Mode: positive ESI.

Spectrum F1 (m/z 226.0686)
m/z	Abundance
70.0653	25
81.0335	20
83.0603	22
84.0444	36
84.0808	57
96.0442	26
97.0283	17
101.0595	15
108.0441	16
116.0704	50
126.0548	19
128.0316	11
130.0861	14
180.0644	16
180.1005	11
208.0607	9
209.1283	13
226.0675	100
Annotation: Best ion formula, uncertain: C8H13NNaO5+. Another ion of the same compound would help confirm this. Estimated probability 0.56. Observed at 16 s.
Peak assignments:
- 226.0675: C8H13NNaO5+ (precursor)
- 130.0861: C6H12NO2+ (C2HNaO3 lost)
- 128.0316: C3H7NNaO3+ (C5H6O2 lost)
- 126.0548: C6H8NO2+
- 116.0704: C5H10NO2+
- 108.0441: C6H6NO+
- 101.0595: C5H9O2+
- 97.0283: C5H5O2+
- 96.0442: C5H6NO+
- 84.0808: C5H10N+
- 84.0444: C4H6NO+
- 81.0335: C5H5O+
- 70.0653: C4H8N+

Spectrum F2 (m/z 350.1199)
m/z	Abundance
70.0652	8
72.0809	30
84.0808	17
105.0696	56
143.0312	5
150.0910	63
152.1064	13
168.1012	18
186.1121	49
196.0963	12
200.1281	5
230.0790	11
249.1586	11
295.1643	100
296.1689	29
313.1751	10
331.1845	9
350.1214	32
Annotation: Ion formula C15H21NNaO7+; adduct and structure open. Estimated probability 0.97. Observed at 32 s.
Peak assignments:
- 350.1214: C15H21NNaO7+ (precursor)
- 230.0790: C11H13NNaO3+
- 200.1281: C10H18NO3+
- 196.0963: C10H14NO3+
- 186.1121: C9H16NO3+
- 168.1012: C9H14NO2+
- 152.1064: C9H14NO+
- 150.0910: C9H12NO+
- 143.0312: C4H8NaO4+
- 105.0696: C8H9+
- 84.0808: C5H10N+
- 72.0809: C4H10N+
- 70.0652: C4H8N+

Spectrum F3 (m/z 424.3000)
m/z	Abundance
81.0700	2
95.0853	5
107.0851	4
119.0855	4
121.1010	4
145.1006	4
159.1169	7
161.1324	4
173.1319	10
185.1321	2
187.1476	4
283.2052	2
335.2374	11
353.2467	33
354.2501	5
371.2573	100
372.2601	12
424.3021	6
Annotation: Fragments with one fitting formula: 173.1319 C13H17+, 159.1169 C12H15+, 95.0853 C7H11+. Observed at 253 s.

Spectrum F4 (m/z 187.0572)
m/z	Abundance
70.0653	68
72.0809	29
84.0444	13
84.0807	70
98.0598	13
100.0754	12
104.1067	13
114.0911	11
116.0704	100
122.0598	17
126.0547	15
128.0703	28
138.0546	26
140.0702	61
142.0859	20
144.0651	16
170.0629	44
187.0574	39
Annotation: Fragments with one fitting formula: 122.0598 C7H8NO+, 84.0444 C4H6NO+. Observed at 16 s.

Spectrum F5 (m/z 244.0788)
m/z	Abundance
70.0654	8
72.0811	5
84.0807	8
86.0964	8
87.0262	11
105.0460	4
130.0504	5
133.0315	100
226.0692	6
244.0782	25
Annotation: Fragments with one fitting formula: 86.0964 C5H12N+, 84.0807 C5H10N+, 72.0811 C4H10N+, 70.0654 C4H8N+. Observed at 56 s.

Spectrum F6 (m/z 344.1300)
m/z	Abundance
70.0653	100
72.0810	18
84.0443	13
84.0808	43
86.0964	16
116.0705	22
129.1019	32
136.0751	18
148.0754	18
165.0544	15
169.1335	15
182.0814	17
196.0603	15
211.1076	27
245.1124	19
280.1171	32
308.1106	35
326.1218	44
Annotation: Best ion formula, uncertain: C13H23NNaO8+. Another ion of the same compound would help confirm this. Estimated probability 0.85. Observed at 24 s.
Peak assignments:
- 326.1218: C13H21NNaO7+ (H2O lost)
- 182.0814: C9H12NO3+
- 165.0544: C9H9O3+
- 148.0754: C9H10NO+
- 136.0751: C8H10NO+
- 116.0705: C5H10NO2+
- 86.0964: C5H12N+
- 84.0808: C5H10N+
- 84.0443: C4H6NO+
- 72.0810: C4H10N+
- 70.0653: C4H8N+

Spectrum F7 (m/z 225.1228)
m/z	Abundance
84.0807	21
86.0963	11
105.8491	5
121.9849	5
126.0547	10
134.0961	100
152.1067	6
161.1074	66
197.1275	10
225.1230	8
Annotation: Best ion formula, uncertain: C11H17N2O3+. Estimated probability 0.63. Observed at 115 s.
Peak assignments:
- 225.1230: C11H17N2O3+ (precursor)
- 197.1275: C10H17N2O2+ (CO lost)
- 161.1074: C10H13N2+ (CH2O2 + H2O lost)
- 152.1067: C9H14NO+ (C2H3NO2 lost)
- 134.0961: C9H12N+ (C2H5NO3 lost)
- 126.0547: C6H8NO2+ (C5H9NO lost)
- 86.0963: C5H12N+
- 84.0807: C5H10N+

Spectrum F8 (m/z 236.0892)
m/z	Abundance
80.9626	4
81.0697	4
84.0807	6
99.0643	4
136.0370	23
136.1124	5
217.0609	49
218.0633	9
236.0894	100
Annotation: Best ion formula, uncertain: C10H15NNaO4+. Another ion of the same compound would help confirm this. Observed at 159 s.

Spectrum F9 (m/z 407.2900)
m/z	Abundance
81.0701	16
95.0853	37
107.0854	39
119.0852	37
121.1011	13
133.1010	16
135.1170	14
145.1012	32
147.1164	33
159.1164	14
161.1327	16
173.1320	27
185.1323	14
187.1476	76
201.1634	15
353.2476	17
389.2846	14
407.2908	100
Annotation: Formula candidates: C23H39N2O4+, score 0.87. If right, neutral C23H38N2O4, [M+H]+. Assuming C23H39N2O4+: fragments: 201.1634 C15H21+, 187.1476 C14H19+, 185.1323 C14H17+, 173.1320 C13H17+, 161.1327 C12H17+, 159.1164 C12H15+, 147.1164 C11H15+, 145.1012 C11H13+, 135.1170 C10H15+, 133.1010 C10H13+, 121.1011 C9H13+, 119.0852 C9H11+, 107.0854 C8H11+, 95.0853 C7H11+, 81.0701 C6H9+. Observed at 279 s.

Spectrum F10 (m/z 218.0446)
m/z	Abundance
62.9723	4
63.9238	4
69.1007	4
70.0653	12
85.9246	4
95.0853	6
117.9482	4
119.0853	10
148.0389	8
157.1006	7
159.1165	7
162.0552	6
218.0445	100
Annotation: Ion formula C11H8NO4+; adduct and structure open. Another ion of the same compound would help confirm this. Observed at 189 s.

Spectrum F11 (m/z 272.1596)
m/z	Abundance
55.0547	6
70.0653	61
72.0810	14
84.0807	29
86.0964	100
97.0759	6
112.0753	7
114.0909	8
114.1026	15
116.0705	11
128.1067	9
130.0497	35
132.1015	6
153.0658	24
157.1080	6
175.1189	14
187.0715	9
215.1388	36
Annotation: Best ion formula, uncertain: C12H22N3O4+. Estimated probability 0.74. Observed at 35 s.
Peak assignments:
- 215.1388: C10H19N2O3+ (C2H3NO lost)
- 187.0715: C7H11N2O4+ (C5H11N lost)
- 153.0658: C7H9N2O2+
- 132.1015: C6H14NO2+
- 130.0497: C5H8NO3+
- 128.1067: C7H14NO+
- 116.0705: C5H10NO2+
- 114.1026: C5H12N3+
- 114.0909: C6H12NO+
- 112.0753: C6H10NO+
- 97.0759: C5H9N2+
- 86.0964: C5H12N+
- 84.0807: C5H10N+
- 72.0810: C4H10N+
- 70.0653: C4H8N+
- 55.0547: C4H7+

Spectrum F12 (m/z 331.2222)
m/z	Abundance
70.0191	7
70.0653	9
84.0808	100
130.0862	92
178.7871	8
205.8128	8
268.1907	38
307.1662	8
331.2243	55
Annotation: Formula candidates: C16H31N2O5+, score 0.74. If right, neutral C16H30N2O5, [M+H]+. Assuming C16H31N2O5+: assigned ions: 268.1907 C15H26NO3+, 130.0862 C6H12NO2+, 84.0808 C5H10N+, 70.0653 C4H8N+. Observed at 76 s.

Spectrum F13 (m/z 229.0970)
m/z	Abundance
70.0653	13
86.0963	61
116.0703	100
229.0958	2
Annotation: Best ion formula, uncertain: C13H13N2O2+. This spectrum alone may not be enough to confirm it. Observed at 59 s.

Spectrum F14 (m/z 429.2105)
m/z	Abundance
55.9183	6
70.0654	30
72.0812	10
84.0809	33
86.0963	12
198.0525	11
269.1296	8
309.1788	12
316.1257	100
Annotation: Fragments with one fitting formula: 86.0963 C5H12N+, 84.0809 C5H10N+, 72.0812 C4H10N+, 70.0654 C4H8N+. Observed at 185 s.

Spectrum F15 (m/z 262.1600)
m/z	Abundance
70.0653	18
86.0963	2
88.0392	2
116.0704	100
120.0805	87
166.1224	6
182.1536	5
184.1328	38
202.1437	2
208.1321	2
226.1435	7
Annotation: Fragments with one fitting formula: 116.0704 C5H10NO2+, 70.0653 C4H8N+. Observed at 133 s.

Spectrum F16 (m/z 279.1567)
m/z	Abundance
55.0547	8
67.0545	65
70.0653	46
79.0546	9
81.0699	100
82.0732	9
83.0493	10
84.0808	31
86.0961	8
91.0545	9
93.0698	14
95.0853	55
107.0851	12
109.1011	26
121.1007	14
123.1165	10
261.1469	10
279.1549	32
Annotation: Neutral losses: H2O to 261.1469. Fragments with one fitting formula: 123.1165 C9H15+, 121.1007 C9H13+, 109.1011 C8H13+, 107.0851 C8H11+, 95.0853 C7H11+, 93.0698 C7H9+, 86.0961 C5H12N+, 84.0808 C5H10N+, 83.0493 C5H7O+, 81.0699 C6H9+, 79.0546 C6H7+, 70.0653 C4H8N+, 67.0545 C5H7+, 55.0547 C4H7+. Formula candidates: C10H24N4O3P+, score 0.47. Observed at 224 s.

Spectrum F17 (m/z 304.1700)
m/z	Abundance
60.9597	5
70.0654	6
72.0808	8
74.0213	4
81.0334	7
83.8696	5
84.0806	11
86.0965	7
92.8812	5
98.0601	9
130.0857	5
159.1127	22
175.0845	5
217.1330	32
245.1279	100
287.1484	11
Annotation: Fragments with one fitting formula: 159.1127 C7H15N2O2+, 98.0601 C5H8NO+, 86.0965 C5H12N+, 84.0806 C5H10N+, 81.0334 C5H5O+, 72.0808 C4H10N+, 70.0654 C4H8N+. Observed at 44 s.

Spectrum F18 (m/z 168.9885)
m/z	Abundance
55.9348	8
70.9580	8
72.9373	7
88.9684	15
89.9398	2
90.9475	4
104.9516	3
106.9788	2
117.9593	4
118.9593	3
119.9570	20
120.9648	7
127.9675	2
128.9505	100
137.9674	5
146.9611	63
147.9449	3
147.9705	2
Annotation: Likely inorganic or metal-containing ion. Estimated probability 0.80. Observed at 713 s.

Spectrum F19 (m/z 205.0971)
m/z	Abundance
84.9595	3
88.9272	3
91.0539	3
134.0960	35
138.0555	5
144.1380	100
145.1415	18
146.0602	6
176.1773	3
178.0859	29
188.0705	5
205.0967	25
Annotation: Neutral losses: HCN to 178.0859. Fragments with one fitting formula: 138.0555 C7H8NO2+, 134.0960 C9H12N+. Observed at 114 s.

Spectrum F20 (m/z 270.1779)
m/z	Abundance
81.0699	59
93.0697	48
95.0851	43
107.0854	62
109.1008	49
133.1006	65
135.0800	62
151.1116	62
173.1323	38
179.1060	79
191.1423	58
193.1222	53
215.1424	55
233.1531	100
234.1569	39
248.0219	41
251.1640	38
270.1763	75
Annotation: Unknown. Observed at 142 s.

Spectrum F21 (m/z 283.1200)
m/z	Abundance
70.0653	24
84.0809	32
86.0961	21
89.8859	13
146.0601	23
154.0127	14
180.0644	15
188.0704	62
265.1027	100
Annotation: Fragments with one fitting formula: 86.0961 C5H12N+, 84.0809 C5H10N+, 70.0653 C4H8N+. Observed at 140 s.

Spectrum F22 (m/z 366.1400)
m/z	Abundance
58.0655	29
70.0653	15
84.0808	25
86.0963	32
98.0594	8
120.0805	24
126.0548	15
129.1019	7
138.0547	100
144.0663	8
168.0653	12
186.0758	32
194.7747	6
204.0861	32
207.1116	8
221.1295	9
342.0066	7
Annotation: Likely Gal.beta.1-4GlcNAc, CC(=O)NC1C(O)OC(CO)C(OC2OC(CO)C(O)C(O)C2O)C1O or a close isomer (C14H25NO11, [M+H-H2O]+). Estimated probability 0.87. Observed at 138 s.
Structure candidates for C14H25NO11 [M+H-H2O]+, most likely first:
- Gal.beta.1-4GlcNAc, CC(=O)NC1C(O)OC(CO)C(OC2OC(CO)C(O)C(O)C2O)C1O (0.34)
- Glycan Lacto-N-biose, CC(=O)NC1C(O)OC(CO)C(O)C1OC1OC(CO)C(O)C(O)C1O (0.06)
- none of these (0.60)
Peak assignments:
- 204.0861: C8H14NO5+
- 186.0758: C8H12NO4+
- 168.0653: C8H10NO3+
- 138.0547: C7H8NO2+
- 126.0548: C6H8NO2+
- 120.0805: C8H10N+
- 98.0594: C5H8NO+
- 86.0963: C5H12N+
- 84.0808: C5H10N+
- 70.0653: C4H8N+
- 58.0655: C3H8N+

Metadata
Source: Mus musculus
Mass spectrometer: Q Exactive
Strain: C57BL/6N
Extract: methanol-water (1:1)
Time: necropsy
Sleep: ad libitum
Treatment: BBS (control)
Method: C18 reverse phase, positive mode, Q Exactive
Material: stool
Latitude and longitude as deposited: 42.06 N, 87.67 W
Dataset: ONR Primary - Stool
Accession: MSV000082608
